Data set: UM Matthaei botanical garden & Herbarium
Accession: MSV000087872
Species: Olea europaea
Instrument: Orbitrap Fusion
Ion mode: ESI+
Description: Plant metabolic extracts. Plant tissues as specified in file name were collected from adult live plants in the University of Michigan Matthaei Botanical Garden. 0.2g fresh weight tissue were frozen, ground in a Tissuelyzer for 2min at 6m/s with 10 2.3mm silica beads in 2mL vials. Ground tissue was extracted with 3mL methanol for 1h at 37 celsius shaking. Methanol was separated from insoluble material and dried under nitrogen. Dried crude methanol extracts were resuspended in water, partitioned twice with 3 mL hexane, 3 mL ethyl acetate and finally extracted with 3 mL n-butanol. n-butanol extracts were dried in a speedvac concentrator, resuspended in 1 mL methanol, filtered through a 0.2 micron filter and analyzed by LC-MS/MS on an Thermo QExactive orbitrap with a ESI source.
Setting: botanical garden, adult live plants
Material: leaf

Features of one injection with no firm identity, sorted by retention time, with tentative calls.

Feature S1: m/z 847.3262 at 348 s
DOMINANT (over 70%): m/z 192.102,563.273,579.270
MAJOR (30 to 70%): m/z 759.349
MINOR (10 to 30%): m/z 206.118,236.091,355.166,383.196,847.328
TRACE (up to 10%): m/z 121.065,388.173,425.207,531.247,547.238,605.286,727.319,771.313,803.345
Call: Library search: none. No confident formula. Small ions: 121.065 C8H9O+.

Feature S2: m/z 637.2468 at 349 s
DOMINANT (over 70%): m/z 563.173 [C25H32NaO13+ (C4H10O lost)],637.246 [C29H42NaO14+ (precursor)]
MAJOR (30 to 70%): m/z 535.179 [C24H32NaO12+ (C5H10O2 lost)]
MINOR (10 to 30%): m/z 373.125 [C18H22NaO7+],401.121 [C19H22NaO8+]
TRACE (up to 10%): m/z 321.094,369.095,475.194 [C23H32NaO9+ (C6H10O5 lost)],503.151,531.147
Call: Likely formula C29H42O14 ([M+Na]+, ion C29H42NaO14+). (p = 0.87)

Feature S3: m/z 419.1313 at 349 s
DOMINANT (over 70%): m/z 419.131 [C19H24NaO9+ (precursor)]
MAJOR (30 to 70%): m/z 401.121 [C19H22NaO8+ (H2O lost)]
MINOR (10 to 30%): m/z 373.126 [C18H22NaO7+ (CH2O2 lost)]
TRACE (up to 10%): m/z 137.060,151.039,237.073 [C10H14NaO5+ (C9H10O4 lost)],265.068 [C11H14NaO6+ (C8H10O3 lost)],341.100 [C17H18NaO6+ (C2H6O3 lost)],369.095
Call: Likely formula C19H24O9 ([M+Na]+, ion C19H24NaO9+). (p = 0.88).
Ranked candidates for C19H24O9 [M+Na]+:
- CC=C(C=O)C(CC(=O)OCCc1ccc(O)c(O)c1)C(C(=O)OC)C(O)O 45%
- something else 55%
